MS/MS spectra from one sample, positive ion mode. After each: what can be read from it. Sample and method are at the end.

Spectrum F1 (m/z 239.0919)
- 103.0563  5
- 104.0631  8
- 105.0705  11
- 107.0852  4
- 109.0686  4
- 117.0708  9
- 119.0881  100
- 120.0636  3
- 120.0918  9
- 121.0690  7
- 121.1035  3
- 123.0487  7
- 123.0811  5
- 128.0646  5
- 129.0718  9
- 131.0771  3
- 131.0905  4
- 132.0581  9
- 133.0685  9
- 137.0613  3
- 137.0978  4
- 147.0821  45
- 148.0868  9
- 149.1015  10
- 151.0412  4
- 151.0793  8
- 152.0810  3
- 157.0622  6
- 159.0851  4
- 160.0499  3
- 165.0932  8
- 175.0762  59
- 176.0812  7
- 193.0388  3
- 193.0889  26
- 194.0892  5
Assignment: Ion C12H15O5+, likely [M+H]+ of C12H14O5; structure open. (p = 0.79). RT = 163 s.
Assigned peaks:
  103.0563 C8H7+
  105.0705 C8H9+
  117.0708 C9H9+
  123.0811 C8H11O+
  129.0718 C10H9+
  147.0821 C10H11O+
  151.0412 C8H7O3+
  165.0932 C10H13O2+
  175.0762 C11H11O2+
  193.0889 C11H13O3+

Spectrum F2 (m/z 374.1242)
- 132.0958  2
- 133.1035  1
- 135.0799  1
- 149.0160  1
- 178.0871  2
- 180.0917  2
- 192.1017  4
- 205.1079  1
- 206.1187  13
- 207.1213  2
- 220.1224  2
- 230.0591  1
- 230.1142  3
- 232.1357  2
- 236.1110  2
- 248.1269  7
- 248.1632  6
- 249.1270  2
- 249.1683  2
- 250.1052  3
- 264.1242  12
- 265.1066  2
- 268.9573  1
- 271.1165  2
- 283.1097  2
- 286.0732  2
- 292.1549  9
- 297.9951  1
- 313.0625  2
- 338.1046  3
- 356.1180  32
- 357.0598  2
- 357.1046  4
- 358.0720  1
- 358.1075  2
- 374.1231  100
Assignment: Losses from the precursor: H2O to 356.1180, 2 H2O to 338.1046. Ranked ion formulas (unconfirmed): C16H24NO7S+ (score 0.32, explains 93%); C14H25NNaO7S+ (score 0.09, explains 92%). RT = 183 s

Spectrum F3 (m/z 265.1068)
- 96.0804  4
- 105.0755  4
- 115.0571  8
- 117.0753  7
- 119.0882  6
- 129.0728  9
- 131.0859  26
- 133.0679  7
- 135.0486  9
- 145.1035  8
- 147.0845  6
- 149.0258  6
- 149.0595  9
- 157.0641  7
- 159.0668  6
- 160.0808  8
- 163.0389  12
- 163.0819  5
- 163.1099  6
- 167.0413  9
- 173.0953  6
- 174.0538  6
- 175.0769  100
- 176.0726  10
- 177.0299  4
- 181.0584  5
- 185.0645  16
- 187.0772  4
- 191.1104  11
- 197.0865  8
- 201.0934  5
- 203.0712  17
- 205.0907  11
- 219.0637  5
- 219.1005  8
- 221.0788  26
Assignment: Ion C14H17O5+, likely [M+H]+ of C14H16O5; structure open. (p = 0.75). RT = 190 s.
Assigned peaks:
  131.0859 C10H11+
  145.1035 C11H13+
  149.0258 C8H5O3+
  149.0595 C9H9O2+
  157.0641 C11H9O+
  159.0668 C7H11O4+
  163.0389 C9H7O3+
  173.0953 C12H13O+
  175.0769 C11H11O2+
  187.0772 C12H11O2+
  201.0934 C13H13O2+
  203.0712 C12H11O3+
  219.0637 C12H11O4+
  219.1005 C13H15O3+

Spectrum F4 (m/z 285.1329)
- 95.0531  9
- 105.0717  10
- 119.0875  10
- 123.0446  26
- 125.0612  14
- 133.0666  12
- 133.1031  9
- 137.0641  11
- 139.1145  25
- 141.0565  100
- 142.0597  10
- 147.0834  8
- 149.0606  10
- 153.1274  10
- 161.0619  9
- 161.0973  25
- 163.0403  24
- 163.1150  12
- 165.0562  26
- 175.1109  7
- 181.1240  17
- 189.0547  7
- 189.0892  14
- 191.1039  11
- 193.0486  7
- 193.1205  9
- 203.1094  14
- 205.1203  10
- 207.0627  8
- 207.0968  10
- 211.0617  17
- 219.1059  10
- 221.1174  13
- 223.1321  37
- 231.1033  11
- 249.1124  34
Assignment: Tentative composition C14H21O6+. This ion alone may not settle the call. (p = 0.59). RT = 201 s.
Assigned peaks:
  105.0717 C8H9+
  119.0875 C9H11+
  123.0446 C7H7O2+
  125.0612 C7H9O2+
  133.0666 C9H9O+
  133.1031 C10H13+
  141.0565 C7H9O3+
  149.0606 C9H9O2+
  153.1274 C10H17O+
  161.0973 C11H13O+
  165.0562 C9H9O3+
  175.1109 C12H15O+
  181.1240 C11H17O2+
  189.0547 C11H9O3+
  203.1094 C13H15O2+
  211.0617 C10H11O5+
  221.1174 C13H17O3+
  223.1321 C13H19O3+
  231.1033 C14H15O3+
  249.1124 C14H17O4+

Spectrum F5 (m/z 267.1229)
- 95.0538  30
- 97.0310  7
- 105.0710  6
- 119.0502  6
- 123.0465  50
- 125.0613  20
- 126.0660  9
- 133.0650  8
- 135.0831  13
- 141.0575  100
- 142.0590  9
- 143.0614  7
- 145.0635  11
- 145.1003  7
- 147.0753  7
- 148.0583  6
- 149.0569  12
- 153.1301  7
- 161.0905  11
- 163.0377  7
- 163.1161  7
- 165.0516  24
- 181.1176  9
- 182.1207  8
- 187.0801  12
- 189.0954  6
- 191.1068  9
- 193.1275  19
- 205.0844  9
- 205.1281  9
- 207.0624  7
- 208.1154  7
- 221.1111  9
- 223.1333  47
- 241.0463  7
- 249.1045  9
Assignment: Tentative composition C14H19O5+. Much of the strong signal is not assigned to this ion. RT = 201 s

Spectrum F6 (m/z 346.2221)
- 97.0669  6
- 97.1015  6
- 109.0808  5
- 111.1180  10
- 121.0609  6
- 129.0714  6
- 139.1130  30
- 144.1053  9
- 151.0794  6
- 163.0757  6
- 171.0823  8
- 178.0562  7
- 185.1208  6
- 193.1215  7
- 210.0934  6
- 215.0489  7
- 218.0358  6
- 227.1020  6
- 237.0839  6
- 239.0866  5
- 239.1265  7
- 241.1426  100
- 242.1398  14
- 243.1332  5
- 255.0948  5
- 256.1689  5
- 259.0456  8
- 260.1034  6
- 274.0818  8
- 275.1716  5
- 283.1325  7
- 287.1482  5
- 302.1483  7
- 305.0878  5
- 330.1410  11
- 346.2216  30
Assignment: Tentatively the lipid CAR 10:1;O2 (C17H31NO6, [M+H]+). This scan alone may not settle the call. (p = 0.59). RT = 207 s.
Assigned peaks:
  97.0669 C6H9O+
  97.1015 C7H13+
  111.1180 C8H15+
  129.0714 C10H9+
  139.1130 C9H15O+
  163.0757 C10H11O2+
  171.0823 C12H11O+
  241.1426 C13H21O4+
  242.1398 C12H20NO4+
  256.1689 C17H22NO+
  287.1482 C14H23O6+
  346.2216 precursor

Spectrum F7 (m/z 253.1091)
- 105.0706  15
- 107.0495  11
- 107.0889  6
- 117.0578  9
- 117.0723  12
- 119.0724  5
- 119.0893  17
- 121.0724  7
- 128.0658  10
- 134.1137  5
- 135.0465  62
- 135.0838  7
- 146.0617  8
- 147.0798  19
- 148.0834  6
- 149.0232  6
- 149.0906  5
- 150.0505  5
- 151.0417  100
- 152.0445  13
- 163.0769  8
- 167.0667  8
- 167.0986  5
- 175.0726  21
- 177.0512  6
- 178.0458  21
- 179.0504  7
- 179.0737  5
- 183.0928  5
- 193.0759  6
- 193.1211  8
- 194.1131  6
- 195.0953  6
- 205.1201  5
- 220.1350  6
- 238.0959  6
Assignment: Tentative composition C13H17O5+. This scan alone may not settle the call. Much of the strong signal is not assigned to this ion. RT = 211 s

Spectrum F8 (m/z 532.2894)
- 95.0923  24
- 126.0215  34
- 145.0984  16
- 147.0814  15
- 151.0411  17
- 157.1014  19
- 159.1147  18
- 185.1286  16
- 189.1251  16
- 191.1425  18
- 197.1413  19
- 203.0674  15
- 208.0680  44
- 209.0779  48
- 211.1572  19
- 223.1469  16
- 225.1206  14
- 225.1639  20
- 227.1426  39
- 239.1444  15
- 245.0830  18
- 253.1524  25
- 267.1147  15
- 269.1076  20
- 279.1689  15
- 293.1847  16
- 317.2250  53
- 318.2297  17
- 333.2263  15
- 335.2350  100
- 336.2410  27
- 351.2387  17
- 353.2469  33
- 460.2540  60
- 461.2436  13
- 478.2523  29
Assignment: Ion C26H46NO8S+, likely [M+H]+ of C26H45NO8S; structure open. Likely class: Steroids and steroid derivatives. This scan alone may not settle the call. (p = 0.89). RT = 211 s.
Structure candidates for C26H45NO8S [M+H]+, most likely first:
  CC(CC(O)C(=O)NCCS(=O)(=O)O)C1CC(O)C2C3C(O)CC4CC(O)CCC4(C)C3CCC12C (8%)
  CC(CC(O)C(=O)NCCS(=O)(=O)O)C1CCC2C3C(O)C(O)C4CC(O)CCC4(C)C3CCC12C (in silico) (7%)
  not listed (85%)
Assigned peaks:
  126.0215 C2H8NO3S+
  147.0814 C10H11O+
  157.1014 C12H13+
  191.1425 C13H19O+
  223.1469 C17H19+
  225.1639 C17H21+
  227.1426 C16H19O+
  239.1444 C17H19O+
  269.1076 C10H21O6S+
  317.2250 C24H29+
  335.2350 C24H31O+
  353.2469 C24H33O2+
  460.2540 C26H38NO4S+
  478.2523 C22H40NO8S+

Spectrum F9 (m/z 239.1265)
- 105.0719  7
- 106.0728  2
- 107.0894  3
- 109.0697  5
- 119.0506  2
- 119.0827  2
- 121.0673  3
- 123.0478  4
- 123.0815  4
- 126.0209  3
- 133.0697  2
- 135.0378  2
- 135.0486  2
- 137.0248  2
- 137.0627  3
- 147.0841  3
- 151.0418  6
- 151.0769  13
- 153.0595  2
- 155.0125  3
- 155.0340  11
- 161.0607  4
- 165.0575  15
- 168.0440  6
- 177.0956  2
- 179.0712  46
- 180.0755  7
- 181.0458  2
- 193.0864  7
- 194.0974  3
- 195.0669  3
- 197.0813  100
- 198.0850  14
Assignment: Tentative composition C13H19O4+. (p = 0.56). RT = 213 s.
Assigned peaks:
  105.0719 C8H9+
  151.0769 C9H11O2+
  155.0340 C7H7O4+
  179.0712 C10H11O3+
  193.0864 C11H13O3+
  197.0813 C10H13O4+

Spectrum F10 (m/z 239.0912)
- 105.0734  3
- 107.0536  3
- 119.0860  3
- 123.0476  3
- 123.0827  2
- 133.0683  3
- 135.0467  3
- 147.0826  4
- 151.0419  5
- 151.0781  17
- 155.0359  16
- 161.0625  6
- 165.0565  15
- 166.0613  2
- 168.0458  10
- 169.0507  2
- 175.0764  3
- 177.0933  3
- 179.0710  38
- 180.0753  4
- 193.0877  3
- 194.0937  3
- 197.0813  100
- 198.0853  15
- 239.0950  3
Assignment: Ion C12H15O5+, likely [M+H]+ of C12H14O5; structure open. (p = 0.87). RT = 214 s.
Assigned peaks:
  155.0359 C7H7O4+
  165.0565 C9H9O3+
  179.0710 C10H11O3+
  197.0813 C10H13O4+
  239.0950 precursor

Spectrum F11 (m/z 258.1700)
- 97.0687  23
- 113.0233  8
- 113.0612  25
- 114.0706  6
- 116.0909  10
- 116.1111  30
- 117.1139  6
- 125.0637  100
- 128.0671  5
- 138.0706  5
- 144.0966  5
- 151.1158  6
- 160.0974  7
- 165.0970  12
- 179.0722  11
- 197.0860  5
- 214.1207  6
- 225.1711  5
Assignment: Tentative composition C13H24NO4+. This scan alone may not settle the call. Much of the strong signal is not assigned to this ion. RT = 217 s

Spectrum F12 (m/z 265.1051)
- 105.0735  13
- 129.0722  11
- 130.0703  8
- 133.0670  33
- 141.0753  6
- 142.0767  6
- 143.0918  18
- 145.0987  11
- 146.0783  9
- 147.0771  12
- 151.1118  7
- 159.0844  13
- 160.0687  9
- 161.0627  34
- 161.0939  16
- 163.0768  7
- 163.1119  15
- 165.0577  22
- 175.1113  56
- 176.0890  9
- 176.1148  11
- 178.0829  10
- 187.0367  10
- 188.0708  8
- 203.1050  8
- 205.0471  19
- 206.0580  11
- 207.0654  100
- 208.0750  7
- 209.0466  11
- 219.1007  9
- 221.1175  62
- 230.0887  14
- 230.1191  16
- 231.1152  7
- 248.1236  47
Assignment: Ion formula C12H18NaO5+; adduct and structure open. This ion alone may not settle the call. RT = 219 s

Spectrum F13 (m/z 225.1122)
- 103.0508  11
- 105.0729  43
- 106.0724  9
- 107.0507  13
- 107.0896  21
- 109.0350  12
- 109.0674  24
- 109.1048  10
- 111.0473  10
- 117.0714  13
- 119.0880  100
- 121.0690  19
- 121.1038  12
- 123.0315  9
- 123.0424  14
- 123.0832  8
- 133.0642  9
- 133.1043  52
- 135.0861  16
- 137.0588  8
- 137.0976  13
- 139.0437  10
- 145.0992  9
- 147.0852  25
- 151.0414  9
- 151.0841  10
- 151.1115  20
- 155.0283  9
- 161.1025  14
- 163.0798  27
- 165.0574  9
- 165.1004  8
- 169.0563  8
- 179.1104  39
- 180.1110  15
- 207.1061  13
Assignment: Tentative composition C12H17O4+. Much of the strong signal is not assigned to this ion. RT = 221 s

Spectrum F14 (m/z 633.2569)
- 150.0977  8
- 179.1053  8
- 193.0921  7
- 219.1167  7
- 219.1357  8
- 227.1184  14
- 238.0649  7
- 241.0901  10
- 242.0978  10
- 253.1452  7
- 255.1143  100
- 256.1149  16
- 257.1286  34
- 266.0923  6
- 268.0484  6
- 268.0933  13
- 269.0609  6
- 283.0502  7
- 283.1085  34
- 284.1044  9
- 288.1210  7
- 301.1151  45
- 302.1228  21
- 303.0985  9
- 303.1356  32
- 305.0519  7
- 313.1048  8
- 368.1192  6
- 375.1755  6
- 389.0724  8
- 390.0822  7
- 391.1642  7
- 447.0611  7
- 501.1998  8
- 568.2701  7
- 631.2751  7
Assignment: Tentative composition C33H37N4O9+. This spectrum alone may not be enough to confirm it. (p = 0.71). RT = 223 s.
Assigned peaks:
  193.0921 C5H13N4O4+
  219.1167 C17H15+
  219.1357 C9H19N2O4+
  227.1184 C14H15N2O+
  255.1143 C15H15N2O2+
  257.1286 C15H17N2O2+
  266.0923 C15H12N3O2+
  268.0484 C11H10NO7+
  268.0933 C11H14N3O5+
  283.1085 C16H15N2O3+
  284.1044 C15H14N3O3+
  301.1151 C11H17N4O6+
  303.0985 C15H15N2O5+
  305.0519 C12H9N4O6+
  389.0724 C16H13N4O8+
  390.0822 C18H16NO9+
  447.0611 C21H11N4O8+

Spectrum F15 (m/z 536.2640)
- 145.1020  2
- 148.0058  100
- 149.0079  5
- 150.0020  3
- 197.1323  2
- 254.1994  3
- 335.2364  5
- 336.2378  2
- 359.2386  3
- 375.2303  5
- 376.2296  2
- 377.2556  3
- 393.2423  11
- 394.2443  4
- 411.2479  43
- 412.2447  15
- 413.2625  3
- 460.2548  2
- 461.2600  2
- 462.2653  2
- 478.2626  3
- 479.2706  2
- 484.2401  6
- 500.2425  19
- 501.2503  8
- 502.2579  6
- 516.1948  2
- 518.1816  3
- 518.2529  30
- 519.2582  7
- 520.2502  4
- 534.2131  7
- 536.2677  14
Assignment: [M+Na]+ of C26H43NO7S; a weak lead is CC(CCC(=O)NCCS(=O)(=O)O)C1CCC2C3C(O)CC4CC(O)CCC4(C)C3CC(=O)C12C or something close to it. Likely class: Steroids and steroid derivatives. (p = 0.60). RT = 239 s.
Assigned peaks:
  411.2479 C24H36NaO4+
  518.2529 C26H41NNaO6S+
  536.2677 precursor

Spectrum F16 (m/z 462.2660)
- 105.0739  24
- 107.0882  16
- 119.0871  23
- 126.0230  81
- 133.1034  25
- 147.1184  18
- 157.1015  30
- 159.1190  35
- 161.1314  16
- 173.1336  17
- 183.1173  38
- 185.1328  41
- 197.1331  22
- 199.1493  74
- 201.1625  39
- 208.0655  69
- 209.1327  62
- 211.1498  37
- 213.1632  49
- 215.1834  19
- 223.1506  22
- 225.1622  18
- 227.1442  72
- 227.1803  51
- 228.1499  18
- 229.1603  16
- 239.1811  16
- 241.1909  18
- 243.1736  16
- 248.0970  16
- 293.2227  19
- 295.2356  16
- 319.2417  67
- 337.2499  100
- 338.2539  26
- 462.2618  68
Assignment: Unassigned. RT = 246 s

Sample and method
Source given for the study: animalia
Mass spectrometer: maXis
Preparation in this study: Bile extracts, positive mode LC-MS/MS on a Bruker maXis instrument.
Material: bile
Method: positive mode LC-MS/MS, maXis
Dataset: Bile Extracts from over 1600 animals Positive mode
